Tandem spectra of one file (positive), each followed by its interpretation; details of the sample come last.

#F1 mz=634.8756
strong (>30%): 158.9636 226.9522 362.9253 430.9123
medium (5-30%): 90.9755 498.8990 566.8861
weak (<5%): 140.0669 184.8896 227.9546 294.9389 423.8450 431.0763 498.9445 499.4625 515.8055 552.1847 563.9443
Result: Likely inorganic or metal-containing ion. A better scan would help confirm this. Elutes at 881 s.

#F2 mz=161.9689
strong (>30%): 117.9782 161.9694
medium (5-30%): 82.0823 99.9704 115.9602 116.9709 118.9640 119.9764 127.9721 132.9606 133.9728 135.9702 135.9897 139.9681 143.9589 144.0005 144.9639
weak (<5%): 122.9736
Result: Likely inorganic or metal-containing ion. Elutes at 888 s.

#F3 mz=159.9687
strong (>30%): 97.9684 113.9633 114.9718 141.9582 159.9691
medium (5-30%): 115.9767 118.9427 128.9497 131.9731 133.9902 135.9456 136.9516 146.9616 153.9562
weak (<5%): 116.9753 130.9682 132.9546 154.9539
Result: Likely inorganic or metal-containing ion. Elutes at 894 s.

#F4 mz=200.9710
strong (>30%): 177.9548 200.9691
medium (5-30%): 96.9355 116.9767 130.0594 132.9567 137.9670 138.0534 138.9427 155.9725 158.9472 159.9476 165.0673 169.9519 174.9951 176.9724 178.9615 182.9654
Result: Best ion formula, uncertain: C9H3ClNaO2+. Elutes at 883 s.

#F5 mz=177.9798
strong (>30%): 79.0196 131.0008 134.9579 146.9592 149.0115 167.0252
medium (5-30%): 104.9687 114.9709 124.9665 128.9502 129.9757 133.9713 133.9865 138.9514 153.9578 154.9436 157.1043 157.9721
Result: Best ion formula, uncertain: C4H4NO5S+. This ion alone may not settle the call. Some main peaks are unassigned, so the spectrum may be mixed. Elutes at 897 s.

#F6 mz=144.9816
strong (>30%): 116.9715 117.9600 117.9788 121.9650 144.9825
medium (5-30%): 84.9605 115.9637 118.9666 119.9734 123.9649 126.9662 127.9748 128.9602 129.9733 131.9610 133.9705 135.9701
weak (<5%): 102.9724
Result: Likely inorganic or metal-containing ion. Elutes at 886 s.

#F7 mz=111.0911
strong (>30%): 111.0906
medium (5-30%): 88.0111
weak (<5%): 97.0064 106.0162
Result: Best ion formula, uncertain: C6H11N2+. Elutes at 878 s.

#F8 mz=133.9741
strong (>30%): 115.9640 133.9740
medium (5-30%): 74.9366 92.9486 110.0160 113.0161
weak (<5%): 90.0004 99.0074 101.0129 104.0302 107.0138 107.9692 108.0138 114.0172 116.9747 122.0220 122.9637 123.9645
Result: Likely inorganic or metal-containing ion. Elutes at 887 s.

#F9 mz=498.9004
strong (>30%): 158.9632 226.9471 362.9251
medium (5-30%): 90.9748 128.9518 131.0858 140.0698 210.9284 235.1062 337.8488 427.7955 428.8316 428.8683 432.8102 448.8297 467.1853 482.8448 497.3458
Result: Likely inorganic or metal-containing ion. Elutes at 882 s.

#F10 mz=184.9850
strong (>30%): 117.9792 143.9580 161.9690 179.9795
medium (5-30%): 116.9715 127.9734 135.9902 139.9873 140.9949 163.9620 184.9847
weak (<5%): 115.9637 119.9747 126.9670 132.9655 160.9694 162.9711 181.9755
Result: Likely inorganic or metal-containing ion. Elutes at 887 s.

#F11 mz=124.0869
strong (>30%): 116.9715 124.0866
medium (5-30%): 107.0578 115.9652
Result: Best ion formula, uncertain: C6H10N3+. A better scan would help confirm this. Elutes at 884 s.

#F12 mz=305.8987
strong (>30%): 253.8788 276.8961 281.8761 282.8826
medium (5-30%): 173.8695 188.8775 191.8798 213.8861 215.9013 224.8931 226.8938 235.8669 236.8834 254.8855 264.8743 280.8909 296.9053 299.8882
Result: Likely inorganic or metal-containing ion. Elutes at 896 s.

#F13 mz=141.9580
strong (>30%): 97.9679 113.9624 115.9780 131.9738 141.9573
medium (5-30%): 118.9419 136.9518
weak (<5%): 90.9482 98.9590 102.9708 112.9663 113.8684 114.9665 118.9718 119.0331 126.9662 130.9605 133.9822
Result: Likely inorganic or metal-containing ion. Elutes at 894 s.

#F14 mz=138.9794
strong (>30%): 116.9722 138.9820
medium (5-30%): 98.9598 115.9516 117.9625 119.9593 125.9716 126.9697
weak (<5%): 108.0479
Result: Likely inorganic or metal-containing ion. Elutes at 885 s.

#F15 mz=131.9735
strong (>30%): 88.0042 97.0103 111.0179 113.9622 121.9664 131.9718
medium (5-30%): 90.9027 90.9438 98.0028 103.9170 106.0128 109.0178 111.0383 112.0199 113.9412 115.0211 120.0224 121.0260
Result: Probably not a sample metabolite as such: iron adduct ion, FeC2H6NO2+. A better scan would help confirm this. Elutes at 890 s.

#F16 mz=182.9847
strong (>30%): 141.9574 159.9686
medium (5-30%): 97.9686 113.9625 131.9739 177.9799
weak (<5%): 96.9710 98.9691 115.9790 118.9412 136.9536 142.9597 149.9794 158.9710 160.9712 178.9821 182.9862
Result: Likely inorganic or metal-containing ion. Elutes at 890 s.

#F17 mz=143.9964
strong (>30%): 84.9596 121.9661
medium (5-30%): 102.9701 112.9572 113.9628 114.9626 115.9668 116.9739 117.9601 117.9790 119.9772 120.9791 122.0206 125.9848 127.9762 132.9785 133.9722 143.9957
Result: Likely inorganic or metal-containing ion. Elutes at 891 s.

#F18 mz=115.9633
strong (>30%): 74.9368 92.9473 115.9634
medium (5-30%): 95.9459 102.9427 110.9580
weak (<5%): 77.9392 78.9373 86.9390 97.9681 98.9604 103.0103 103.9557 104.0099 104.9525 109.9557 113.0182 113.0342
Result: Likely inorganic or metal-containing ion. Elutes at 887 s.

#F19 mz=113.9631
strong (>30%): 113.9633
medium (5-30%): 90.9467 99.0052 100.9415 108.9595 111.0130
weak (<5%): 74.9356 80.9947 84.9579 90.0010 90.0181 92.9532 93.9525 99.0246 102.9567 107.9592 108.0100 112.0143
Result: Likely inorganic or metal-containing ion. Elutes at 889 s.

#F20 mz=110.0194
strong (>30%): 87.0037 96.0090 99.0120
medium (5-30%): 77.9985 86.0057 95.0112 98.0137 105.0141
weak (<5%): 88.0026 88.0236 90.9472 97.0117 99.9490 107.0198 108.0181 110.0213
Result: Probably not a sample metabolite as such: magnesium adduct ion, MgC2H7O2Na+. Elutes at 892 s.

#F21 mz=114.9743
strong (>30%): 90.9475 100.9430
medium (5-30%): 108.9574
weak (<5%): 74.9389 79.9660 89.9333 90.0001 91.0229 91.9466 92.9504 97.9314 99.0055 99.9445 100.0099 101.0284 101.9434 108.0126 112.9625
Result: Likely inorganic or metal-containing ion. Elutes at 899 s.

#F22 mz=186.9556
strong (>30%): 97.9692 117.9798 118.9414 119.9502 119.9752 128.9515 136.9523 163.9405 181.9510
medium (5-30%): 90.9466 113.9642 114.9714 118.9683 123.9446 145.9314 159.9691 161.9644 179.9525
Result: Likely inorganic or metal-containing ion. A better scan would help confirm this. Elutes at 901 s.

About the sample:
Organism: Mus musculus
Acquired on: maXis
Health: autism spectrum disorder model
Dataset: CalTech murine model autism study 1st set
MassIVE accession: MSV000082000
